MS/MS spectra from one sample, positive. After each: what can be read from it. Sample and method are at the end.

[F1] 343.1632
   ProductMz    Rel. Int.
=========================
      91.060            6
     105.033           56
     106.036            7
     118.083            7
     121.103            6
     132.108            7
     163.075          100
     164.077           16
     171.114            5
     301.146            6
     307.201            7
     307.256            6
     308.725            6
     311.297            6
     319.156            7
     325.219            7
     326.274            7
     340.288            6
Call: Tentative composition C19H23N2O4+. This scan alone may not settle the call. It comes off at 7.0 min.
Peaks:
  105.033 = C7H5O+
  163.075 = C10H11O2+
  171.114 = C13H15+

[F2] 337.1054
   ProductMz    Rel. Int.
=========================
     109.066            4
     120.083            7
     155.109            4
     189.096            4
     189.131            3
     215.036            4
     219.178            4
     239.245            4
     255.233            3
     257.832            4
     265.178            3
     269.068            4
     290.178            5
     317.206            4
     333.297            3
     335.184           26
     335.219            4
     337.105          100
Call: Tentative composition C18H18NaO5+. Another ion of the same compound would help confirm this. It comes off at 3.8 min.

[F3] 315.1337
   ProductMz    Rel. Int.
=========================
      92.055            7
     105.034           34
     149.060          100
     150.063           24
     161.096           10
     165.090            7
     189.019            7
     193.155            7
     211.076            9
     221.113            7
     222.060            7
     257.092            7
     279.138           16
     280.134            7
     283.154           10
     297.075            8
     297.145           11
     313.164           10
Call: Tentative composition C17H19N2O4+. It comes off at 3.3 min.
Peaks:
  105.034 = C7H5O+
  149.060 = C9H9O2+
  161.096 = C11H13O+
  165.090 = C10H13O2+
  211.076 = C14H11O2+
  257.092 = C14H13N2O3+ loss of C3H6O

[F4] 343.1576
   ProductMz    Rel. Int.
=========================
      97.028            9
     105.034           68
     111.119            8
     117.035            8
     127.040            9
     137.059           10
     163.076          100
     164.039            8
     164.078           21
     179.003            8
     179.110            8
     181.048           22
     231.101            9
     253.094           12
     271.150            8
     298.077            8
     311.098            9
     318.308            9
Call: Tentatively Di(propylene glycol) dibenzoate, CC(COCC(C)OC(=O)c1ccccc1)OC(=O)c1ccccc1 or a related isomer (C20H22O5, [M+H]+). It comes off at 2.4 min.
Peaks:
  97.028 = C5H5O2+
  105.034 = C7H5O+
  127.040 = C6H7O3+
  137.059 = C8H9O2+
  163.076 = C10H11O2+
  181.048 = C9H9O4+
  231.101 = C14H15O3+
Candidates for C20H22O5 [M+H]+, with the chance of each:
  0.43 Di(propylene glycol) dibenzoate, CC(COCC(C)OC(=O)c1ccccc1)OC(=O)c1ccccc1
  0.10 2-(2-benzoyloxypropoxy)propyl benzoate, CC(COC(=O)c1ccccc1)OCC(C)OC(=O)c1ccccc1
  0.04 3-(3-benzoyloxypropoxy)propyl benzoate, O=C(OCCCOCCCOC(=O)c1ccccc1)c1ccccc1
  0.43 other

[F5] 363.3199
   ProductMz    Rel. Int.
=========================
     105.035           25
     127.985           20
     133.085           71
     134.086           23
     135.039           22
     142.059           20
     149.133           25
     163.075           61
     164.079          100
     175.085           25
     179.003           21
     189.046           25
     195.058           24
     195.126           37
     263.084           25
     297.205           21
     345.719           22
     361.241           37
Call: Tentative composition C19H43N2O4+. Another ion of the same compound would help confirm this. It comes off at 6.7 min.

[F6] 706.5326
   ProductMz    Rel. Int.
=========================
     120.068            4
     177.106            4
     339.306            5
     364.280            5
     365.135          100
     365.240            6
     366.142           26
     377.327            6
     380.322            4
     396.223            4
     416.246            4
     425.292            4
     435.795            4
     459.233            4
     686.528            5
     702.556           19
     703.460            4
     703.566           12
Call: Tentative composition C38H77NO8P+. This scan alone may not settle the call. It comes off at 7.9 min.
Peaks:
  339.306 = C25H39+

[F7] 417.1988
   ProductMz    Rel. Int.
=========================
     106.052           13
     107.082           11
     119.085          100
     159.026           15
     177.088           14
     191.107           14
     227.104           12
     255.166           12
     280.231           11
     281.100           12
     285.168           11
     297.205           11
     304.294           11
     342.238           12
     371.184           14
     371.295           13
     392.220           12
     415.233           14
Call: Tentative composition C25H30NaO4+. Another ion of the same compound would help confirm this. It comes off at 5.3 min.

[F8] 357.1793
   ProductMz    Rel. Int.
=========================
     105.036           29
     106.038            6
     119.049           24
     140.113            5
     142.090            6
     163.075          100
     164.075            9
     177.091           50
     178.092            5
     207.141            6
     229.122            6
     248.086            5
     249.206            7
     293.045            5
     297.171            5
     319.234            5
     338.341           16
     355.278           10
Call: Tentative composition C20H25N2O4+. It comes off at 6.4 min.
Peaks:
  119.049 = C8H7O+
  163.075 = C10H11O2+
  177.091 = C11H13O2+
  229.122 = C15H17O2+

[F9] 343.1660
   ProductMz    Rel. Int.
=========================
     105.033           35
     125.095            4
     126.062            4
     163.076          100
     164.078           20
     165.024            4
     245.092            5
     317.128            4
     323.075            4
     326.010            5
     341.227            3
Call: Tentative composition C19H23N2O4+. This scan alone may not settle the call. It comes off at 1.6 min.
Peaks:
  105.033 = C7H5O+
  163.076 = C10H11O2+

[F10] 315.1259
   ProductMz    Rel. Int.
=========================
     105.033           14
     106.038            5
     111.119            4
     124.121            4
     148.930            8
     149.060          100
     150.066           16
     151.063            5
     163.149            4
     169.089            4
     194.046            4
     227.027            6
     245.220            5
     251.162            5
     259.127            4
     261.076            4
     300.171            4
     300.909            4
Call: [M+H]+ of C18H18O5, probably Diethylene glycol dibenzoate, O=C(OCCOCCOC(=O)c1ccccc1)c1ccccc1. It comes off at 1.4 min.
Peaks:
  105.033 = C7H5O+ benzoyl
  149.060 = C9H9O2+
  261.076 = C14H13O5+ loss of C4H6
Candidates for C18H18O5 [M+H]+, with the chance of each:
  0.85 Diethylene glycol dibenzoate, O=C(OCCOCCOC(=O)c1ccccc1)c1ccccc1
  0.15 other

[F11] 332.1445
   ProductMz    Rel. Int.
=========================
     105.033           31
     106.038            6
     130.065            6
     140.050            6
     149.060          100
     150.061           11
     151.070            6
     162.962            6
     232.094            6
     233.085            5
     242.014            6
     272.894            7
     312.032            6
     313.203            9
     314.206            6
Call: Tentatively Diethylene glycol dibenzoate, O=C(OCCOCCOC(=O)c1ccccc1)c1ccccc1 or a related isomer (C18H18O5, [M+NH4]+). It comes off at 1.7 min.
Peaks:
  105.033 = C7H5O+
  149.060 = C9H9O2+
  232.094 = C13H14NO3+
Candidates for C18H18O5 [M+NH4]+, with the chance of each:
  0.44 Diethylene glycol dibenzoate, O=C(OCCOCCOC(=O)c1ccccc1)c1ccccc1
  0.56 other

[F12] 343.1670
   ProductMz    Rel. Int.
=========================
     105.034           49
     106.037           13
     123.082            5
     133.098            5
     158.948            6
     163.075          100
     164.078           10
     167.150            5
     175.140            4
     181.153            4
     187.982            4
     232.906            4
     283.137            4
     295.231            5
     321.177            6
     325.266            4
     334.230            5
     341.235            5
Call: Tentative composition C19H23N2O4+. This scan alone may not settle the call. It comes off at 7.0 min.
Peaks:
  105.034 = C7H5O+
  133.098 = C5H13N2O2+
  163.075 = C10H11O2+

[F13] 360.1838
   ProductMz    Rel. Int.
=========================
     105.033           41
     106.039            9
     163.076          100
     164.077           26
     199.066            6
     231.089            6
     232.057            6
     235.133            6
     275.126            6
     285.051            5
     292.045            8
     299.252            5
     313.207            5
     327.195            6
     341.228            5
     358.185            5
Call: Tentatively Di(propylene glycol) dibenzoate, CC(COCC(C)OC(=O)c1ccccc1)OC(=O)c1ccccc1 or a related isomer (C20H22O5, [M+NH4]+). This scan alone may not settle the call. It comes off at 1.6 min.
Peaks:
  105.033 = C7H5O+
  163.076 = C10H11O2+
  232.057 = C12H10NO4+
  235.133 = C14H19O3+
  275.126 = C16H19O4+ loss of C4H7NO
Candidates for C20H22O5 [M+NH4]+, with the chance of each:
  0.23 Di(propylene glycol) dibenzoate, CC(COCC(C)OC(=O)c1ccccc1)OC(=O)c1ccccc1
  0.08 2-(2-benzoyloxypropoxy)propyl benzoate, CC(COC(=O)c1ccccc1)OCC(C)OC(=O)c1ccccc1
  0.07 2-(1-benzoyloxypropan-2-yloxy)propyl benzoate, CC(COC(=O)c1ccccc1)OC(C)COC(=O)c1ccccc1
  0.06 3-(3-benzoyloxypropoxy)propyl benzoate, O=C(OCCCOCCCOC(=O)c1ccccc1)c1ccccc1
  0.56 other

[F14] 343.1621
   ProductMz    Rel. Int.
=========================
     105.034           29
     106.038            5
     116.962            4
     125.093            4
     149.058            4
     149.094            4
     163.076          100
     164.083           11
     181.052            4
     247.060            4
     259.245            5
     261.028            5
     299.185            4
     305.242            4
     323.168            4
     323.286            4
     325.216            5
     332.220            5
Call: Tentative composition C19H23N2O4+. This scan alone may not settle the call. It comes off at 1.8 min.
Peaks:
  105.034 = C7H5O+
  163.076 = C10H11O2+

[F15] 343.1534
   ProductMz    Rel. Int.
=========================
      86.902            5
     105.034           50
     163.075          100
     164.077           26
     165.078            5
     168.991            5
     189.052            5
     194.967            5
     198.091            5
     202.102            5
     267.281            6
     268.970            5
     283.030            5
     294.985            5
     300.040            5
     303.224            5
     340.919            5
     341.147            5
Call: [M+H]+ of C20H22O5; best candidate, uncertain: Di(propylene glycol) dibenzoate, CC(COCC(C)OC(=O)c1ccccc1)OC(=O)c1ccccc1. This scan alone may not settle the call. It comes off at 1.8 min.
Peaks:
  105.034 = C7H5O+
  163.075 = C10H11O2+
  189.052 = C11H9O3+
Candidates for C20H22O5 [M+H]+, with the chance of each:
  0.54 Di(propylene glycol) dibenzoate, CC(COCC(C)OC(=O)c1ccccc1)OC(=O)c1ccccc1
  0.18 2-(2-benzoyloxypropoxy)propyl benzoate, CC(COC(=O)c1ccccc1)OCC(C)OC(=O)c1ccccc1
  0.06 3-(3-benzoyloxypropoxy)propyl benzoate, O=C(OCCCOCCCOC(=O)c1ccccc1)c1ccccc1
  0.06 2-(1-benzoyloxypropan-2-yloxy)propyl benzoate, CC(COC(=O)c1ccccc1)OC(C)COC(=O)c1ccccc1
  0.16 other

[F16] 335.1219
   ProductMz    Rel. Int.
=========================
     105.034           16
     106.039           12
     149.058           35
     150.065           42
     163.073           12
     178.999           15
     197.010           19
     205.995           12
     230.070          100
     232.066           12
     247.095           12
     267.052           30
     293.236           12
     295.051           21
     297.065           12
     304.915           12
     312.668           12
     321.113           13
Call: Tentative composition C19H20NaO4+. Another ion of the same compound would help confirm this. It comes off at 3.2 min.

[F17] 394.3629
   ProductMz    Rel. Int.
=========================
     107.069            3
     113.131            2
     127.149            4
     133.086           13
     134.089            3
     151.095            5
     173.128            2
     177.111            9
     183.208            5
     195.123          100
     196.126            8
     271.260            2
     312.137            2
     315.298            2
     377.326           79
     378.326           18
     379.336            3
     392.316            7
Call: Tentative composition C23H49NNaO2+. Another ion of the same compound would help confirm this. It comes off at 6.8 min.

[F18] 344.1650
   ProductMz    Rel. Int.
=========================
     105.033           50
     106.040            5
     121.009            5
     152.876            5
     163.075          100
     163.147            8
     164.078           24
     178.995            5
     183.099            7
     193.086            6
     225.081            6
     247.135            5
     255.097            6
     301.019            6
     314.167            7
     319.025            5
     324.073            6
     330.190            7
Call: Tentative composition C16H26NO7+. It comes off at 1.1 min.
Peaks:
  105.033 = C7H5O+
  163.075 = C10H11O2+
  163.147 = C12H19+
  183.099 = C10H15O3+
  193.086 = C11H13O3+

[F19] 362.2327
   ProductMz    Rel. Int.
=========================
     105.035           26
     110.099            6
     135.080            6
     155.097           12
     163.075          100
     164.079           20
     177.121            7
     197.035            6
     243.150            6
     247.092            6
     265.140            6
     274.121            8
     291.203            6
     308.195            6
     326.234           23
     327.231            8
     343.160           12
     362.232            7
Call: Tentative composition C21H32NO4+. It comes off at 3.1 min.
Peaks:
  135.080 = C9H11O+
  163.075 = C10H11O2+
  265.140 = C15H21O4+ loss of C6H11N
  362.232 = C21H32NO4+ precursor

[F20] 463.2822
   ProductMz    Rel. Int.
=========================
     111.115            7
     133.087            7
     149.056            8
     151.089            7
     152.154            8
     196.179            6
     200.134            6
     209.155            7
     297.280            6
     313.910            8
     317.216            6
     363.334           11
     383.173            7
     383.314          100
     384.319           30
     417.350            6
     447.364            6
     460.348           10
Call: Tentative composition C23H44O7P+. It comes off at 8.0 min.
Peaks:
  111.115 = C8H15+
  133.087 = C6H13O3+
  209.155 = C13H21O2+
  297.280 = C19H37O2+
  383.314 = C23H43O4+ loss of HPO3

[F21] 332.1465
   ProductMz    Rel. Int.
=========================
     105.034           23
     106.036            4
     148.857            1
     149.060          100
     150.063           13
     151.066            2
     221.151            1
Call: [M+NH4]+ of C18H18O5; probably Diethylene glycol dibenzoate, O=C(OCCOCCOC(=O)c1ccccc1)c1ccccc1 or a near isomer. It comes off at 5.4 min.
Peaks:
  105.034 = C7H5O+
  149.060 = C9H9O2+
Candidates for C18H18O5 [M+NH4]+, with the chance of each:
  0.49 Diethylene glycol dibenzoate, O=C(OCCOCCOC(=O)c1ccccc1)c1ccccc1
  0.51 other

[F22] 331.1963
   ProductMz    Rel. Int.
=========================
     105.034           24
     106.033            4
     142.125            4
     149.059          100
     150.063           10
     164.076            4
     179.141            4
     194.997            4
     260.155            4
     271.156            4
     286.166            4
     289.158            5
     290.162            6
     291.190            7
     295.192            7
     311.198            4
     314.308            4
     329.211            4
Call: Tentative composition C17H28N2NaO3+. Another ion of the same compound would help confirm this. It comes off at 5.8 min.
Peaks:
  105.034 = C7H5O+
  149.059 = C9H9O2+
  291.190 = C16H28NaO3+ loss of CN2

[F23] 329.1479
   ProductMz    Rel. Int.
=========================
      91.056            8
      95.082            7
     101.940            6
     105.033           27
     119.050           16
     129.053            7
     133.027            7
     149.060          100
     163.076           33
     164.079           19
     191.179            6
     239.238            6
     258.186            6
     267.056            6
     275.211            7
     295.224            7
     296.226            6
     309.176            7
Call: Tentative composition C18H21N2O4+. This scan alone may not settle the call. It comes off at 5.7 min.
Peaks:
  105.033 = C7H5O+
  119.050 = C8H7O+
  129.053 = C6H9O3+
  133.027 = C8H5O2+
  149.060 = C9H9O2+
  163.076 = C10H11O2+

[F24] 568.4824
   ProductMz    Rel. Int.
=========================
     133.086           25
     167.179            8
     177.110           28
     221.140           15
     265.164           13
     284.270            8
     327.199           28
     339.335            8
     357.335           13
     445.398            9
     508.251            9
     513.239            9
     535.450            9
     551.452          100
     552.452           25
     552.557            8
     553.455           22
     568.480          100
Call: Likely formula C30H62O8 ([M+NH4]+, ion C30H66NO8+). This scan alone may not settle the call. It comes off at 8.0 min.
Peaks:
  167.179 = C12H23+
  265.164 = C12H25O6+
  327.199 = C14H31O8+
  551.452 = C30H63O8+ loss of NH3
  568.480 = C30H66NO8+ precursor
Candidates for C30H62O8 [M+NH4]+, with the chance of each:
  0.46 CCCCCCCCCCCCCCCCOCCOCCOCCOCCOCCOCCOCCO
  0.54 other

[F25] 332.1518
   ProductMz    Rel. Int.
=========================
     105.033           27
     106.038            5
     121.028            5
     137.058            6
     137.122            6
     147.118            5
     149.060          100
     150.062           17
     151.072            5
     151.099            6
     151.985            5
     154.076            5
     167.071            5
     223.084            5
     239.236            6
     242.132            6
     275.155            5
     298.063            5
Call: [M+NH4]+ of C18H18O5; probably Diethylene glycol dibenzoate, O=C(OCCOCCOC(=O)c1ccccc1)c1ccccc1 or a near isomer. Likely class: Benzene and substituted derivatives. It comes off at 2.1 min.
Peaks:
  105.033 = C7H5O+
  121.028 = C7H5O2+
  137.058 = C8H9O2+
  147.118 = C11H15+
  149.060 = C9H9O2+
  167.071 = C9H11O3+
Candidates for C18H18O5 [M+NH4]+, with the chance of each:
  0.50 Diethylene glycol dibenzoate, O=C(OCCOCCOC(=O)c1ccccc1)c1ccccc1
  0.50 other

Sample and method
Source: Homo sapiens
Instrument: maXis
Material: skin swab
Data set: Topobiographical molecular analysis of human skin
